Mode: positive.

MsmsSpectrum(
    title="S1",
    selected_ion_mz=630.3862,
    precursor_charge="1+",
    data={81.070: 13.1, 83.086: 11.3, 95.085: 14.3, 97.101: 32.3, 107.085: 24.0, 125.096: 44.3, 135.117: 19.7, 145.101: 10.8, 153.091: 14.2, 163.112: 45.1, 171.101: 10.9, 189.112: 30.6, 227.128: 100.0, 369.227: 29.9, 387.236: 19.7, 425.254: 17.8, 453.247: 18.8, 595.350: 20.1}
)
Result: Likely formula C32H52O11 ([M+NH4]+, ion C32H56NO11+). It comes off at 5.5 min.

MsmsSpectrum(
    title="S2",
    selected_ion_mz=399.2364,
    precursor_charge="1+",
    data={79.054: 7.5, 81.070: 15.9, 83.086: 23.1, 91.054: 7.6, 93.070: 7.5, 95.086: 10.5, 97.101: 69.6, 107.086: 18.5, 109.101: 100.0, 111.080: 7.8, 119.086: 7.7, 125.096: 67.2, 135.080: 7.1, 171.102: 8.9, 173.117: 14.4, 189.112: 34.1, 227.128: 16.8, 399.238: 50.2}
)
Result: Likely formula C21H34O7 ([M+H]+, ion C21H35O7+). It comes off at 5.5 min.

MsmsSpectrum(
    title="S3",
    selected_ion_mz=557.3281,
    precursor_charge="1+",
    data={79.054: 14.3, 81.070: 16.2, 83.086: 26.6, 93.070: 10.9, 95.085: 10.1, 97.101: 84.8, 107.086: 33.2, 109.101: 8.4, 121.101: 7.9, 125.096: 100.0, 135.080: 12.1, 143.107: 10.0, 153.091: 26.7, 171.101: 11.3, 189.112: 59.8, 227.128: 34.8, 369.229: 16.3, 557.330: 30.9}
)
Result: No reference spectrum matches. Tentative formulas, best first: C24H49N2O12+ (93% of fragment height). Small ions: 107.086 C8H11+, 97.101 C7H13+, 83.086 C6H11+, 81.070 C6H9+, 79.054 C6H7+. It comes off at 5.4 min.

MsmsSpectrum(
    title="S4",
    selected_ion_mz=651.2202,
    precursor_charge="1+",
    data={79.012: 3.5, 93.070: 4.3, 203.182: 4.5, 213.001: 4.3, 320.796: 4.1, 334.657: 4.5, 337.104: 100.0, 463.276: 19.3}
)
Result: Tentative composition C36H36NaO10+. It comes off at 5.4 min.

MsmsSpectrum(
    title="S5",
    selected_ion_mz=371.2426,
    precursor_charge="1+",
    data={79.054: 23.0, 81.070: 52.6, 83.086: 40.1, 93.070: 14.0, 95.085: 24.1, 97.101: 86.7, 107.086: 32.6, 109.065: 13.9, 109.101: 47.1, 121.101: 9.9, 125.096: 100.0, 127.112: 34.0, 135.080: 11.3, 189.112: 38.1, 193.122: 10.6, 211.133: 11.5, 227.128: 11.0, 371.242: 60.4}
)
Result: Likely formula C20H34O6 ([M+H]+, ion C20H35O6+). It comes off at 5.5 min.

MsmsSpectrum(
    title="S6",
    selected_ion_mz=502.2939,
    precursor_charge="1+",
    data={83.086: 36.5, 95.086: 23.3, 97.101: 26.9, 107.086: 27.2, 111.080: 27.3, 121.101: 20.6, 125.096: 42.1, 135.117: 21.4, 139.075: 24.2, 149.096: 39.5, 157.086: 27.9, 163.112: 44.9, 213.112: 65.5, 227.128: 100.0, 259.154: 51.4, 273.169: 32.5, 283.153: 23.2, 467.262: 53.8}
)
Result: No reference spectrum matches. Formula: undetermined. Small ions: 163.112 C11H15O+, 157.086 C8H13O3+, 149.096 C10H13O+, 111.080 C7H11O+, 83.086 C6H11+. It comes off at 5.4 min.

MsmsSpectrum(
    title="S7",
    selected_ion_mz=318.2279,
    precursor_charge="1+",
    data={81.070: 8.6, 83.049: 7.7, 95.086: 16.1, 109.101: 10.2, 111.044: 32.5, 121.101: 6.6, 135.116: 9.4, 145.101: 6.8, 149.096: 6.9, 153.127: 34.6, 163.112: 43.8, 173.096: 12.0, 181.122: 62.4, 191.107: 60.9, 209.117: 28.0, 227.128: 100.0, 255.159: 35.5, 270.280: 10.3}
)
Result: Likely formula C16H28O5 ([M+NH4]+, ion C16H32NO5+). Some main peaks are unassigned, so the spectrum may be mixed. It comes off at 5.5 min.

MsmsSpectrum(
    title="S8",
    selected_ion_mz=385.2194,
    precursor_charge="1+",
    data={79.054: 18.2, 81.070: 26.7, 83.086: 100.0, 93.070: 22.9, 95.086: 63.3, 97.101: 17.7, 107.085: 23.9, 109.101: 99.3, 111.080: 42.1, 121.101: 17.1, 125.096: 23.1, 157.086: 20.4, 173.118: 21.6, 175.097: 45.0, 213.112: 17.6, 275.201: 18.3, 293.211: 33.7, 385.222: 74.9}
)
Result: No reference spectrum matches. Tentative formulas, best first: C18H34NaO7+ (96% of fragment height). Small ions: 111.080 C7H11O+, 109.101 C8H13+, 95.086 C7H11+, 83.086 C6H11+, 81.070 C6H9+. It comes off at 5.4 min.

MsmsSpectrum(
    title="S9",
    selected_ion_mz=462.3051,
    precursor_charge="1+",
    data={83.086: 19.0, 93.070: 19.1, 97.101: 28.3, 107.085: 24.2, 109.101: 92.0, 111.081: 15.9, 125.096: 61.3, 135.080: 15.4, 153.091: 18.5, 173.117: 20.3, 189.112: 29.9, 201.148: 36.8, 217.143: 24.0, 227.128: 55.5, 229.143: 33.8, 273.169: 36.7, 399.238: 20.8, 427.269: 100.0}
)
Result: Likely formula C23H40O8 ([M+NH4]+, ion C23H44NO8+). It comes off at 5.5 min.

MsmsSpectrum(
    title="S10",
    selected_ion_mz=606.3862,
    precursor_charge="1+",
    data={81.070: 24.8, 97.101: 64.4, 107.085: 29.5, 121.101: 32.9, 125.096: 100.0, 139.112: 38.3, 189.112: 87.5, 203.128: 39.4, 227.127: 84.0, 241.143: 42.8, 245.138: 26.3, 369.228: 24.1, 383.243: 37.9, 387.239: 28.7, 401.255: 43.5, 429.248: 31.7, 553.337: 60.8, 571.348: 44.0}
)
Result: Tentative composition C30H56NO11+. It comes off at 5.3 min.

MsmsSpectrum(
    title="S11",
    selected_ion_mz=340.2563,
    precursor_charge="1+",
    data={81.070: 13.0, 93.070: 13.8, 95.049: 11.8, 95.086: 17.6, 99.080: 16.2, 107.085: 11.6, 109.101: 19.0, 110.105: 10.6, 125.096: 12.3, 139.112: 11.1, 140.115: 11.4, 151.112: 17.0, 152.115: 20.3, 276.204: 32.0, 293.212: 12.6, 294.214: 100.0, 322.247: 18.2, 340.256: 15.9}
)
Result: Composition C20H35O4+; not identified further. What was isolated is the M+1 isotope of that ion. It comes off at 5.4 min.

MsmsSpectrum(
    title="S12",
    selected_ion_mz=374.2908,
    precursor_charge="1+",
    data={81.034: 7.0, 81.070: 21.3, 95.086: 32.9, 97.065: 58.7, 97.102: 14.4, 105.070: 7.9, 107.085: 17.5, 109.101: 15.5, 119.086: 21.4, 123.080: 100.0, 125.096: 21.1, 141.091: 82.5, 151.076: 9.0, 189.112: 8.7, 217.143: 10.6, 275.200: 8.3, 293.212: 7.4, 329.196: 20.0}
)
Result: Tentative composition C20H40NO5+. This scan alone may not settle the call. It comes off at 5.4 min.

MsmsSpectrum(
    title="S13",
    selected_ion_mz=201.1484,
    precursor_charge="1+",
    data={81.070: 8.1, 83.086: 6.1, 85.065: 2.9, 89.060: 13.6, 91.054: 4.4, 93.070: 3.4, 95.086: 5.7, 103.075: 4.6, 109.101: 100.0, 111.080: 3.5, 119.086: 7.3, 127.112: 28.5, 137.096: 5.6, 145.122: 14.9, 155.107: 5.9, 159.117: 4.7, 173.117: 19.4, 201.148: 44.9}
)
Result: Likely formula C11H20O3 ([M+H]+, ion C11H21O3+). It comes off at 5.4 min.

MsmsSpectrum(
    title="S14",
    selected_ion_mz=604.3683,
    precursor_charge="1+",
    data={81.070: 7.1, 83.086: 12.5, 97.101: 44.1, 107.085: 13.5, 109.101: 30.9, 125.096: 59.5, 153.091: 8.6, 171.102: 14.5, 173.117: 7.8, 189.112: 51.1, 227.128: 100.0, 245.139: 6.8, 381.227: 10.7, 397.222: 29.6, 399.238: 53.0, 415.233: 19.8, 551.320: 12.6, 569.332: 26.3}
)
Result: Tentative composition C30H54NO11+. It comes off at 5.6 min.

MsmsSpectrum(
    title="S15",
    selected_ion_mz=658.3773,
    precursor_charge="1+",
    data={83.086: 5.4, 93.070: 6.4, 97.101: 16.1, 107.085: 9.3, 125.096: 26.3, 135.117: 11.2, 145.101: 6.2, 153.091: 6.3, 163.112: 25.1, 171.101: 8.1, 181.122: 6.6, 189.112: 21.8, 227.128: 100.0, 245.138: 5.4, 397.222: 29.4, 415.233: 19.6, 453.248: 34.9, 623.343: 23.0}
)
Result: Tentative composition C33H56NO12+. This scan alone may not settle the call. It comes off at 5.6 min.

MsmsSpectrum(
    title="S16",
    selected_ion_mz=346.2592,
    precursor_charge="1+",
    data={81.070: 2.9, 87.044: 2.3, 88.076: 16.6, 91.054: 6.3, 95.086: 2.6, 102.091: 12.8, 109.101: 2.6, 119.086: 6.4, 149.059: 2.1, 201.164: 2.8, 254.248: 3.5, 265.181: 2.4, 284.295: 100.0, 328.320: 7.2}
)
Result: Composition C18H36NO5+; not identified further. This scan alone may not settle the call. It comes off at 5.3 min.

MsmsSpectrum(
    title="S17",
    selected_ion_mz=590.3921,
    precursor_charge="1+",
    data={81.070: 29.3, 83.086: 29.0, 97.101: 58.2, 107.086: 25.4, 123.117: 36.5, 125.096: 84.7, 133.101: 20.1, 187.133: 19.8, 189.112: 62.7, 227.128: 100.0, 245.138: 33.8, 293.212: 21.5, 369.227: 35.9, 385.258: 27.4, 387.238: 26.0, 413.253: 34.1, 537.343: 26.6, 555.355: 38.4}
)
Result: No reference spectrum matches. Tentative formulas, best first: C30H56NO10+ (100% of fragment height). Losses from the precursor: H2O + NH3 to 555.355. Small ions: 123.117 C9H15+, 107.086 C8H11+, 97.101 C7H13+, 83.086 C6H11+, 81.070 C6H9+. It comes off at 5.5 min.

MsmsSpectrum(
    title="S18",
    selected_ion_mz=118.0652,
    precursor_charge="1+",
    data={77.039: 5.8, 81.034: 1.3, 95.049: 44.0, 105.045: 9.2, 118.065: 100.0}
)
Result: Tentative composition C8H8N+. It comes off at 5.4 min.

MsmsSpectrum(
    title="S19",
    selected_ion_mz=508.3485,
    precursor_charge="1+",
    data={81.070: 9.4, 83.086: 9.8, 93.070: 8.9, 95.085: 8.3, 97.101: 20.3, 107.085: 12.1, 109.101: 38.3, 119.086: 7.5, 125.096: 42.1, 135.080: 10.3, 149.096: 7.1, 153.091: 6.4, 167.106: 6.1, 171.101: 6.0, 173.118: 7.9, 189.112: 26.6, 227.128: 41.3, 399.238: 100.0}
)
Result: Tentative composition C25H50NO9+. It comes off at 5.5 min.

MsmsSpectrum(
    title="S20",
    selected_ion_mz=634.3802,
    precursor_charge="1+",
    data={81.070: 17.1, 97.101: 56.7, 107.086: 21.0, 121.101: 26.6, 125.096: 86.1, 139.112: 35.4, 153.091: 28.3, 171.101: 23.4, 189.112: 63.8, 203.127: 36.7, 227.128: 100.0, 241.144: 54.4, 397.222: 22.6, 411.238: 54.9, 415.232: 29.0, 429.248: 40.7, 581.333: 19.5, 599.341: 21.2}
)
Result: Tentative composition C31H56NO12+. It comes off at 5.4 min.

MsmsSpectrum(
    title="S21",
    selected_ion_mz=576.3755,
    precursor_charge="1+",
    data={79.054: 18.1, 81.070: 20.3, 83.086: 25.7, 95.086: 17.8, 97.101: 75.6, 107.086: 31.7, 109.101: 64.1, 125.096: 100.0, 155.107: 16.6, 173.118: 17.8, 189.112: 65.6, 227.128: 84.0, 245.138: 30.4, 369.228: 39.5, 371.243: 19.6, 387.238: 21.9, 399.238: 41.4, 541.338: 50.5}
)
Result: Tentative composition C29H54NO10+. It comes off at 5.5 min.

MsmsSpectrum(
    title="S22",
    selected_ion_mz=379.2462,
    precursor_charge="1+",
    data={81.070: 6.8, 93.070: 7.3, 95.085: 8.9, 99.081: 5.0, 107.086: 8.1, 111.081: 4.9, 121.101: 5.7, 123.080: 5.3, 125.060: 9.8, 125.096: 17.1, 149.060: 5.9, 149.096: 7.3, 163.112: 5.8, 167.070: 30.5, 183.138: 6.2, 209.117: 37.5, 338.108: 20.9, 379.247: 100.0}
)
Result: Tentative composition C22H35O5+. This scan alone may not settle the call. It comes off at 5.4 min.

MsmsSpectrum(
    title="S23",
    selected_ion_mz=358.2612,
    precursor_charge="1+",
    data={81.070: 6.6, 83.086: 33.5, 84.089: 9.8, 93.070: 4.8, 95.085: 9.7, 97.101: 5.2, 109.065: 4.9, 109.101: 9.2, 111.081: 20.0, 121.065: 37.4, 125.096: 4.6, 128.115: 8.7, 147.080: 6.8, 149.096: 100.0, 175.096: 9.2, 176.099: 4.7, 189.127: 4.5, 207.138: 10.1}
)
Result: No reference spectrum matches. Formula: undetermined. Small ions: 149.096 C10H13O+, 121.065 C8H9O+, 111.081 C7H11O+, 95.085 C7H11+, 83.086 C6H11+. It comes off at 5.3 min.

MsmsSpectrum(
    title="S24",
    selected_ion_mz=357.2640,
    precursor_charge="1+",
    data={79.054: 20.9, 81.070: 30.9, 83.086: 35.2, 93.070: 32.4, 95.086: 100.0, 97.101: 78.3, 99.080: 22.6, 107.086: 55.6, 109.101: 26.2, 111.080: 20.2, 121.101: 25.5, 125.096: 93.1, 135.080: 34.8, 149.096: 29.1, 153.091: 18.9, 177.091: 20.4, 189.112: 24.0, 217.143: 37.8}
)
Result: Likely formula C20H36O5 ([M+H]+, ion C20H37O5+). It comes off at 5.5 min.

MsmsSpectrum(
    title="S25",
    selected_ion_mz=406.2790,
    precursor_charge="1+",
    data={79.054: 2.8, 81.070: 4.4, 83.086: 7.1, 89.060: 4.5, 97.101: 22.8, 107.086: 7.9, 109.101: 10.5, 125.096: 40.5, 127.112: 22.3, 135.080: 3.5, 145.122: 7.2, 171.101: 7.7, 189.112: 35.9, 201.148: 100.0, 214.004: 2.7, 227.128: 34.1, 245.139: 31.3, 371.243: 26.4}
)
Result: Tentative composition C20H40NO7+. It comes off at 5.4 min.

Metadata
Species named by the depositors: Homo sapiens
Acquired on: Q Exactive
Material: surface swab
Setting: house
Extract: ethanol
Project: Homechem LCMS data
MassIVE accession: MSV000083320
